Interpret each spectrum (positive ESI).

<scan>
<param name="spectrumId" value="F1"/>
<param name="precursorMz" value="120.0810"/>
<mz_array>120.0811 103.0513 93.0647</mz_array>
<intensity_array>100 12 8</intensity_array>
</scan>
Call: Best ion formula, uncertain: C8H10N+. A better scan would help confirm this. RT 50 s.

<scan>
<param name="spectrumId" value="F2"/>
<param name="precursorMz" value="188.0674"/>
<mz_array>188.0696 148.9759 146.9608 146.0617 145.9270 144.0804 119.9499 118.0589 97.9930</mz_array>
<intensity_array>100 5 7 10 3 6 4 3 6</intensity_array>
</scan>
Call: Best ion formula, uncertain: C9H11NNaO2+. A better scan would help confirm this. RT 105 s.

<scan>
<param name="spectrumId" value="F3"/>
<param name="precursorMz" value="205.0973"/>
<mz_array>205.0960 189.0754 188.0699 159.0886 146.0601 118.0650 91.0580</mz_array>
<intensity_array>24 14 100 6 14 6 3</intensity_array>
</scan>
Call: Likely formula C11H12N2O2 ([M+H]+, ion C11H13N2O2+). A better scan would help confirm this. RT 106 s.
Ranked candidates for C11H12N2O2 [M+H]+: Tryptophan, NC(Cc1c[nH]c2ccccc12)C(=O)O (37%) | 2-(1H-indol-3-ylmethylamino)acetic acid, O=C(O)CNCc1c[nH]c2ccccc12 (18%) | not listed (45%)
Peak formulas, by exact mass: m/z 118.0650 C8H8N+ loss of C3H5NO2 | m/z 146.0601 C9H8NO+ loss of C2H5NO | m/z 188.0699 C11H10NO2+ loss of NH3 | m/z 205.0960 precursor

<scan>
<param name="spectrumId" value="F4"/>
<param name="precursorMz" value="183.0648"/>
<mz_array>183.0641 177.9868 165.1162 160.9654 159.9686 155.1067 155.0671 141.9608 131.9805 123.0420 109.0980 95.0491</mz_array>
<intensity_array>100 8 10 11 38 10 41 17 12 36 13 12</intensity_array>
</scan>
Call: The ion is C9H11O4+. A better scan would help confirm this. RT 169 s.

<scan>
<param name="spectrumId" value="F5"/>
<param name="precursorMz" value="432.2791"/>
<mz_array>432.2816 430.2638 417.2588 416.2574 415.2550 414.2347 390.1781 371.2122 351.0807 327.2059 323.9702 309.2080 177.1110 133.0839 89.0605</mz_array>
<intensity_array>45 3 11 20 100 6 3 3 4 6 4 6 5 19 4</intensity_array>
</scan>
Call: Best ion formula, uncertain: C18H42NO10+. This ion alone may not settle the call. RT 165 s.
Peak formulas, by exact mass: m/z 89.0605 C4H9O2+ | m/z 177.1110 C8H17O4+ | m/z 415.2550 C18H39O10+ loss of NH3 | m/z 432.2816 precursor

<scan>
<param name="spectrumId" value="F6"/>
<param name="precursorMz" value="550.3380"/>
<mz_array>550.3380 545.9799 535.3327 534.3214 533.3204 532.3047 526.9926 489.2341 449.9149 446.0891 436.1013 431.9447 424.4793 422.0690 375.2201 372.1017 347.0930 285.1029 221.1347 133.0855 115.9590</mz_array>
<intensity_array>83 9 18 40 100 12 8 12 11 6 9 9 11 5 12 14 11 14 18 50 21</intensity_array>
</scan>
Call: Likely formula C23H48O13 ([M+NH4]+, ion C23H52NO13+). A better scan would help confirm this. RT 170 s.
Peak formulas, by exact mass: m/z 133.0855 C6H13O3+ | m/z 533.3204 C23H49O13+ loss of NH3 | m/z 550.3380 precursor

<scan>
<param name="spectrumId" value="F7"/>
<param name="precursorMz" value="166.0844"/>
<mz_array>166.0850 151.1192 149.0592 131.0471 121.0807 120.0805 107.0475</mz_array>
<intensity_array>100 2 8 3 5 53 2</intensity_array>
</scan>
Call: Best ion formula, uncertain: C7H13NNaO2+. A better scan would help confirm this. RT 52 s.

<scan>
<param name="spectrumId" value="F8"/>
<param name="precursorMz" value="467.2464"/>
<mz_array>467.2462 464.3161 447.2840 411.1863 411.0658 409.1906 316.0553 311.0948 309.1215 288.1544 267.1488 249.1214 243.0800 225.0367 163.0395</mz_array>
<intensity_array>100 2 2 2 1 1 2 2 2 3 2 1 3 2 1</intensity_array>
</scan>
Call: The ion is C19H40NaO11+. This ion alone may not settle the call. RT 158 s.

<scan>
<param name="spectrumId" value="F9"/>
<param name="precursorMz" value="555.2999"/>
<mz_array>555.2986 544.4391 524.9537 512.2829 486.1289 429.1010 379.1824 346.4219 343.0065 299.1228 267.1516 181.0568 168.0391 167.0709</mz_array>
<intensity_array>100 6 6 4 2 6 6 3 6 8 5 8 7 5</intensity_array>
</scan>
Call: Best ion formula, uncertain: C23H48NaO13+. This ion alone may not settle the call. RT 171 s.

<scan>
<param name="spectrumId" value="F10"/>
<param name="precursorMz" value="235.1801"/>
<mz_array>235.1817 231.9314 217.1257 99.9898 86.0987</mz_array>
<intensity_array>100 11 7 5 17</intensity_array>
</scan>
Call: Best ion formula, uncertain: C14H23N2O+. RT 152 s.

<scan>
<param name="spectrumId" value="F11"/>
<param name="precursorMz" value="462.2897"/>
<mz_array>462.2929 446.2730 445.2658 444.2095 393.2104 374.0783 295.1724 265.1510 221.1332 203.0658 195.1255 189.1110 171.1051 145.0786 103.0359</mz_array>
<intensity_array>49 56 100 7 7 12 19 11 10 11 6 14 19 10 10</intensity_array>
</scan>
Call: Likely formula C19H40O11 ([M+NH4]+, ion C19H44NO11+). Likely class: Glycerolipids. A better scan would help confirm this. RT 158 s.
Peak formulas, by exact mass: m/z 171.1051 C12H13N+• | m/z 189.1110 C9H17O4+ | m/z 221.1332 C17H17+ | m/z 445.2658 C19H41O11+ loss of NH3 | m/z 462.2929 precursor

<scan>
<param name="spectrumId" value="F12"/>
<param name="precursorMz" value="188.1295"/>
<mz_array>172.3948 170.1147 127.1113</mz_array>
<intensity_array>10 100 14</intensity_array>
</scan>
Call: The ion is C9H18NO3+. A better scan would help confirm this. Some main peaks are unassigned, so the spectrum may be mixed. RT 164 s.

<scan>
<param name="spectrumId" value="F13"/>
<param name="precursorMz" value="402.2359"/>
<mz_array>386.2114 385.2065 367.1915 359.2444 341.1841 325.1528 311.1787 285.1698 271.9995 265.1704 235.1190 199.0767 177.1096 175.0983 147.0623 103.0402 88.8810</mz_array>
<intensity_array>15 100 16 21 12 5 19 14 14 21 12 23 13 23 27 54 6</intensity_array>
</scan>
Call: Best ion formula, uncertain: C20H33N3NaO4+. RT 159 s.
Peak formulas, by exact mass: m/z 175.0983 C11H13NO+• | m/z 199.0767 C13H11O2+ | m/z 265.1704 C18H21N2+ | m/z 341.1841 C18H26N2NaO3+ loss of C2H7NO | m/z 385.2065 C20H30N2NaO4+ loss of NH3

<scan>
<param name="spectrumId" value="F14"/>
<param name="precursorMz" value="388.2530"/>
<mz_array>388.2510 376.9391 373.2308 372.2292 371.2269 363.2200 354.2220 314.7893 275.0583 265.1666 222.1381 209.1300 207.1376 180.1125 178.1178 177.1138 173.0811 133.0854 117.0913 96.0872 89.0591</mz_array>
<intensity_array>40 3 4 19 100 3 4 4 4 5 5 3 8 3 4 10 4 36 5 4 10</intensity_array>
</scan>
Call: [M+NH4]+ of C16H34O9, probably Octaethylene glycol, OCCOCCOCCOCCOCCOCCOCCOCCO. Likely class: Organooxygen compounds. RT 158 s.
Ranked candidates for C16H34O9 [M+NH4]+: Octaethylene glycol, OCCOCCOCCOCCOCCOCCOCCOCCO (87%) | not listed (13%)
Peak formulas, by exact mass: m/z 89.0591 C4H9O2+ | m/z 117.0913 C6H13O2+ | m/z 133.0854 C6H13O3+ | m/z 207.1376 C13H19O2+ | m/z 371.2269 C16H35O9+ loss of NH3 | m/z 388.2510 precursor

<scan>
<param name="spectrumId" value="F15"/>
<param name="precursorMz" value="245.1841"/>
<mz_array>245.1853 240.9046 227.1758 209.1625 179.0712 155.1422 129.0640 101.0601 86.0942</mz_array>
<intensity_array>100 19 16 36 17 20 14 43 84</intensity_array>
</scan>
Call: The ion is C12H25N2O3+. A better scan would help confirm this. RT 146 s.

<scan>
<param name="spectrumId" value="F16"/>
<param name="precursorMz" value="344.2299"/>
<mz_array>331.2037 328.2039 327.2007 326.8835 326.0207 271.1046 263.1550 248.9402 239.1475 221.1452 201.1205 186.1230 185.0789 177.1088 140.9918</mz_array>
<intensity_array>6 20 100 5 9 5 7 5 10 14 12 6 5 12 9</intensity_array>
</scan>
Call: [M+NH4]+ of C14H30O8, probably heptaethylene glycol, OCCOCCOCCOCCOCCOCCOCCO. A better scan would help confirm this. RT 149 s.
Ranked candidates for C14H30O8 [M+NH4]+: heptaethylene glycol, OCCOCCOCCOCCOCCOCCOCCO (76%) | not listed (24%)
Peak formulas, by exact mass: m/z 239.1475 C10H23O6+ | m/z 327.2007 C14H31O8+ loss of NH3

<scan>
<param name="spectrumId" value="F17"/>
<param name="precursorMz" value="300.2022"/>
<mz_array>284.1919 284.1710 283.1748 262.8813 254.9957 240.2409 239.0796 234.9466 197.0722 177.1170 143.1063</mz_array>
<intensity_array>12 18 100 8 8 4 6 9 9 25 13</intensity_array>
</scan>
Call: Best ion formula, uncertain: C12H30NO7+. This ion alone may not settle the call. RT 139 s.
Peak formulas, by exact mass: m/z 143.1063 C8H15O2+ | m/z 283.1748 C12H27O7+ loss of NH3 | m/z 284.1710 C11H26NO7+ loss of CH4

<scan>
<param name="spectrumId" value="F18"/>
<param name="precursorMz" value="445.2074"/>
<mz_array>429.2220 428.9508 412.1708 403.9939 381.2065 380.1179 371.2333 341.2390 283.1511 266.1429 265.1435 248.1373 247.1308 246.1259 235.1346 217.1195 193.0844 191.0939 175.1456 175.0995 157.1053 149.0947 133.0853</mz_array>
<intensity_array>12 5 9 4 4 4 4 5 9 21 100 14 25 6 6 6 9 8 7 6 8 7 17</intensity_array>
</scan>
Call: Likely formula C21H32O10 ([M+H]+, ion C21H33O10+). RT 162 s.
Ranked candidates for C21H32O10 [M+H]+: dihydrophaseic acid 4-O-glucoside, CC(C=CC1(O)C2(C)COC1(C)CC(OC1OC(CO)C(O)C(O)C1O)C2)=CC(=O)O (17%) | CC1C(=O)CC23CC(=O)OC2(CC(O)C3C)C1(C)COC1OC(CO)C(O)C(O)C1O (5%) | not listed (78%)
Peak formulas, by exact mass: m/z 133.0853 C6H13O3+ | m/z 149.0947 C10H13O+ | m/z 193.0844 C11H13O3+ | m/z 247.1308 C15H19O3+ | m/z 265.1435 C15H21O4+

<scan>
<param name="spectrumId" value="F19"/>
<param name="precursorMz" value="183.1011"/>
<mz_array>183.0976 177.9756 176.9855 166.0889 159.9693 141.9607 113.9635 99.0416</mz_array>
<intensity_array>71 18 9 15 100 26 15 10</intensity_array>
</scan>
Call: Reads as inorganic or metal-containing ion. RT 108 s.

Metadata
Sample origin: Homo sapiens
Mass spectrometer: maXis
Preparation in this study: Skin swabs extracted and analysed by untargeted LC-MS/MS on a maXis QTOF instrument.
Material: skin swab
Clinical group: healthy
Study: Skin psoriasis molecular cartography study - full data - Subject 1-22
Tags: Skin, Psoriasis
